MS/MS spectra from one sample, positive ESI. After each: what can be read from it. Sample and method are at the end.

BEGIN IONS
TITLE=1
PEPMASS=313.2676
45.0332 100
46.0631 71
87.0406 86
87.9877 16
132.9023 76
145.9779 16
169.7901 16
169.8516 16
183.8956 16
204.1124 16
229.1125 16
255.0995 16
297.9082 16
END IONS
Small ions: 46.0631 C2H8N+, 45.0332 C2H5O+. The spectrum may be mixed. Elutes at 1538 s. CE 20.

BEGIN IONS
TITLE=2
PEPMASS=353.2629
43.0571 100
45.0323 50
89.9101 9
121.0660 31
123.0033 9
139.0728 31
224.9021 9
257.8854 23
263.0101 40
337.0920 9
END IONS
Tentative composition C21H37O4+. This ion alone may not settle the call. Some main peaks are unassigned, so the spectrum may be mixed. Elutes at 1538 s. CE 20.

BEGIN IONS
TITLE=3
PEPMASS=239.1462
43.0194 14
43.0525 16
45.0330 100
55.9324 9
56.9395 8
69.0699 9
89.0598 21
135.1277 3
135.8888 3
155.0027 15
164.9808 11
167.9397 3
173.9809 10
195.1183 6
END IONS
[M+H]+ of C10H22O6; best candidate, uncertain: pentaethylene glycol, OCCOCCOCCOCCOCCO. A better scan would help confirm this. Elutes at 1537 s. CE 20.
Annotated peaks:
- 43.0194 C2H3O+
- 43.0525 C3H7+
- 45.0330 C2H5O+
- 69.0699 C5H9+
- 89.0598 C4H9O2+
Chance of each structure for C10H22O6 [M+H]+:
- pentaethylene glycol, OCCOCCOCCOCCOCCO: 59%
- other: 41%

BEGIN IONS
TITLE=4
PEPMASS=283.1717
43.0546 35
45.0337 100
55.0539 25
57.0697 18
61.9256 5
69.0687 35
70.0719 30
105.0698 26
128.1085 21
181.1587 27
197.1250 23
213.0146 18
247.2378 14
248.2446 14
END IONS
Likely formula C12H26O7 ([M+H]+, ion C12H27O7+). A better scan would help confirm this. Elutes at 1540 s. CE 20.
Annotated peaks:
- 43.0546 C3H7+
- 45.0337 C2H5O+
- 55.0539 C4H7+
- 57.0697 C4H9+
- 69.0687 C5H9+
- 105.0698 C8H9+
Chance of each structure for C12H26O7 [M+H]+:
- Hexaethylene glycol, OCCOCCOCCOCCOCCOCCO: 18%
- OCCOCC(CCO)(COCCO)COCCO: 8%
- other: 74%

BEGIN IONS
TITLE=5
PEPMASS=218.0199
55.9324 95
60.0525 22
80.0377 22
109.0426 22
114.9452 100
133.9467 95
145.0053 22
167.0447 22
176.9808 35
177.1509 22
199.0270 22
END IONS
Reads as inorganic or metal-containing ion. A better scan would help confirm this. Elutes at 1539 s. CE 20.

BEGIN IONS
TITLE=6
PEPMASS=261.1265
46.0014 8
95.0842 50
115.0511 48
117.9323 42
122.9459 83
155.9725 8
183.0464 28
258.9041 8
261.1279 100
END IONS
Tentative composition C10H22NaO6+. This ion alone may not settle the call. Elutes at 1537 s. CE 20.

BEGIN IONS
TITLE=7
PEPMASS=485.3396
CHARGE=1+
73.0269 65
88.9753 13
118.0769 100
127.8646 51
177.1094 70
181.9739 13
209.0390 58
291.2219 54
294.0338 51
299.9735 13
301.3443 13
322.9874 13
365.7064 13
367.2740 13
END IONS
Tentative composition C27H49O7+. A better scan would help confirm this. Elutes at 1537 s. CE 20.

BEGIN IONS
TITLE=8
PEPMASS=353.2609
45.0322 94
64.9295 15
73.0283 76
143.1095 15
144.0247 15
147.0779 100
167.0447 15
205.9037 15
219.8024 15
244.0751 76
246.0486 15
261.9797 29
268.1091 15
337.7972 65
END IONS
Small ions: 73.0283 C3H5O2+, 45.0322 C2H5O+. Elutes at 1540 s. CE 20.

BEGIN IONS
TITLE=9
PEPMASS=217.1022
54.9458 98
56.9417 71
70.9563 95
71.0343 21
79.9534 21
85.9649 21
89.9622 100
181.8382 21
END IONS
Reads as inorganic or metal-containing ion. A better scan would help confirm this. Elutes at 1539 s. CE 20.

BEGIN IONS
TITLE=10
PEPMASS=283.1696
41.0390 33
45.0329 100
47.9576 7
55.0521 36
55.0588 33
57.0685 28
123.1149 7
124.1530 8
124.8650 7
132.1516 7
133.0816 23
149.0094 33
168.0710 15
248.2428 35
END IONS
Small ions: 57.0685 C4H9+, 55.0521 C4H7+, 45.0329 C2H5O+, 41.0390 C3H5+. The spectrum may be mixed. Elutes at 1541 s. CE 20.

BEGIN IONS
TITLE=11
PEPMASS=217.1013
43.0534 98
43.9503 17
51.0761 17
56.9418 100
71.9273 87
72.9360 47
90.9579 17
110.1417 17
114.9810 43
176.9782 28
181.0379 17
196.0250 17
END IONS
Reads as inorganic or metal-containing ion. A better scan would help confirm this. Elutes at 1541 s. CE 20.

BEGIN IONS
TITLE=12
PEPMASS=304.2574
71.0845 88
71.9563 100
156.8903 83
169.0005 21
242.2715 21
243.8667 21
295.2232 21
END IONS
Tentative composition C18H35NNaO+. This ion alone may not settle the call. Some main peaks are unassigned, so the spectrum may be mixed. Elutes at 1536 s. CE 20.

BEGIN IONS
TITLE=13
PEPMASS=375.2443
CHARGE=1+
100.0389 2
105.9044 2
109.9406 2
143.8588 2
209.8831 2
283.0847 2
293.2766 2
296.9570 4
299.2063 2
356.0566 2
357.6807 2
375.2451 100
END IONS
Tentative composition C21H36NaO4+. This ion alone may not settle the call. Elutes at 1539 s. CE 20.

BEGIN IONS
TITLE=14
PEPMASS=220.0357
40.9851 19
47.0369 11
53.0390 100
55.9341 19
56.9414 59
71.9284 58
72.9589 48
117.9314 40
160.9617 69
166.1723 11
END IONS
Reads as inorganic or metal-containing ion. Elutes at 1540 s. CE 20.

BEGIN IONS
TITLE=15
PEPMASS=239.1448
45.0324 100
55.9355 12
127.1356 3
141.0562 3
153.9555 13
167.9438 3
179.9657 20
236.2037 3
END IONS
Likely formula C10H22O6 ([M+H]+, ion C10H23O6+). A better scan would help confirm this. Elutes at 1538 s. CE 20.
Annotated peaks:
- 45.0324 C2H5O+
Chance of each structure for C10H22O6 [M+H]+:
- pentaethylene glycol, OCCOCCOCCOCCOCCO: 46%
- other: 54%

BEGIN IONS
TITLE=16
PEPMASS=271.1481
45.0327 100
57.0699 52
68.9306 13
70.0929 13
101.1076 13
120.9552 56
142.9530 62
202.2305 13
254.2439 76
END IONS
Small ions: 101.1076 C5H13N2+, 57.0699 C4H9+, 45.0327 C2H5O+. Elutes at 1538 s. CE 20.

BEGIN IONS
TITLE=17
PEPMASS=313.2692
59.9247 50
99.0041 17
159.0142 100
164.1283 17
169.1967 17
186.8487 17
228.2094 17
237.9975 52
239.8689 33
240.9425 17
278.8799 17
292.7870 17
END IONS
Tentative composition C19H37O3+. A better scan would help confirm this. Some main peaks are unassigned, so the spectrum may be mixed. Elutes at 1540 s. CE 20.

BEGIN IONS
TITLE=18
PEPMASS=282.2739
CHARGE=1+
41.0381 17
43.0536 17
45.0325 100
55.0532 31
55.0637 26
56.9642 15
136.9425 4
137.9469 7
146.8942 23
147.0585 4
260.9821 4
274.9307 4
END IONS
Ion formula C18H36NO+; adduct and structure open. A better scan would help confirm this. Elutes at 1538 s. CE 20.
Annotated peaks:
- 41.0381 C3H5+
- 43.0536 C3H7+
- 45.0325 C2H5O+
- 55.0532 C4H7+

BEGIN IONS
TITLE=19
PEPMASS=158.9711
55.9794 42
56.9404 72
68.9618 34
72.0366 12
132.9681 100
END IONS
Reads as inorganic or metal-containing ion. Elutes at 1539 s. CE 20.

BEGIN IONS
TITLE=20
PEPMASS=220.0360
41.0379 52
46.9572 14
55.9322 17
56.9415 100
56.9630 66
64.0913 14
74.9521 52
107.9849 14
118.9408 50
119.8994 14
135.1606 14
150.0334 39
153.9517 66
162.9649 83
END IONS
Reads as inorganic or metal-containing ion. Elutes at 1540 s. CE 20.

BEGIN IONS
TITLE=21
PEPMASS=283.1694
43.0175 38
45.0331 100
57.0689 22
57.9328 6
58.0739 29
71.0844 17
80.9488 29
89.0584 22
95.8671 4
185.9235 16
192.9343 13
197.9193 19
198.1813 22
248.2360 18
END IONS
Small ions: 89.0584 C4H9O2+, 71.0844 C5H11+, 57.0689 C4H9+, 45.0331 C2H5O+, 43.0175 C2H3O+. Tentative formulas, best first: C19H23O2+ 0.35. The spectrum may be mixed. Elutes at 1539 s. CE 20.

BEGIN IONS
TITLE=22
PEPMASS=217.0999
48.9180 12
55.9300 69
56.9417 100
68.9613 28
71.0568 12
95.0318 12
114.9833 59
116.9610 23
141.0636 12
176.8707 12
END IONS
Reads as inorganic or metal-containing ion. A better scan would help confirm this. Elutes at 1540 s. CE 20.

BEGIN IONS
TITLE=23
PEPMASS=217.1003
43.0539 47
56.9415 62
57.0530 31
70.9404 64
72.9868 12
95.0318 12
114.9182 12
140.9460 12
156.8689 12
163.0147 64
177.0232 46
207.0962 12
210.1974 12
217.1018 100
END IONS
Reads as inorganic or metal-containing ion. A better scan would help confirm this. Elutes at 1538 s. CE 20.

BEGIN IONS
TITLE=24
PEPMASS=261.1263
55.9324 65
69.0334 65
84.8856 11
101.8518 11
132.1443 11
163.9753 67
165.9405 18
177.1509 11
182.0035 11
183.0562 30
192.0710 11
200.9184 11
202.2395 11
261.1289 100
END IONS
Tentative composition C10H22NaO6+. This ion alone may not settle the call. Some main peaks are unassigned, so the spectrum may be mixed. Elutes at 1539 s. CE 20.

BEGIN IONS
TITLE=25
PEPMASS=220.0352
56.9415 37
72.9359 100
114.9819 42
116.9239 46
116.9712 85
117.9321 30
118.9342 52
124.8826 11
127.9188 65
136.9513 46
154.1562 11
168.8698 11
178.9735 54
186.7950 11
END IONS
Reads as inorganic or metal-containing ion. Elutes at 1537 s. CE 20.

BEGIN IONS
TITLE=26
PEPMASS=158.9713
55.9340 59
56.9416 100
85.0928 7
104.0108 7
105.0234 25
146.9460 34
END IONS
Reads as inorganic or metal-containing ion. Elutes at 1541 s. CE 20.

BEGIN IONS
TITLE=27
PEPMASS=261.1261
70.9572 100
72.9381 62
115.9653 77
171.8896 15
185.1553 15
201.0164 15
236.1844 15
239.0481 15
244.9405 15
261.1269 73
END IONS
Tentative composition C10H22NaO6+. This ion alone may not settle the call. Some main peaks are unassigned, so the spectrum may be mixed. Elutes at 1541 s. CE 20.

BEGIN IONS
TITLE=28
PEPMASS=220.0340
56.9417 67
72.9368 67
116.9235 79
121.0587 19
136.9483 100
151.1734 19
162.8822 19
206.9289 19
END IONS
Reads as inorganic or metal-containing ion. Elutes at 1539 s. CE 20.

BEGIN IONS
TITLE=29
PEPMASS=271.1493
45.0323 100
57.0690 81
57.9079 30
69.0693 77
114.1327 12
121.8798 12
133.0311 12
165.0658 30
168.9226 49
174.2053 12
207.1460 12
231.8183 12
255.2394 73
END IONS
Small ions: 69.0693 C5H9+, 57.0690 C4H9+, 45.0323 C2H5O+. Elutes at 1540 s. CE 20.

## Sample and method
Source: Homo sapiens
Instrument: Bruker TIMS tof MS
Preparation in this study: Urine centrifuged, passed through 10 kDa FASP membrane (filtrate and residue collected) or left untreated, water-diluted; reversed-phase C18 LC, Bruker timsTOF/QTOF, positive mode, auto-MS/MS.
Extract: FASP filtrate
Material: urine
This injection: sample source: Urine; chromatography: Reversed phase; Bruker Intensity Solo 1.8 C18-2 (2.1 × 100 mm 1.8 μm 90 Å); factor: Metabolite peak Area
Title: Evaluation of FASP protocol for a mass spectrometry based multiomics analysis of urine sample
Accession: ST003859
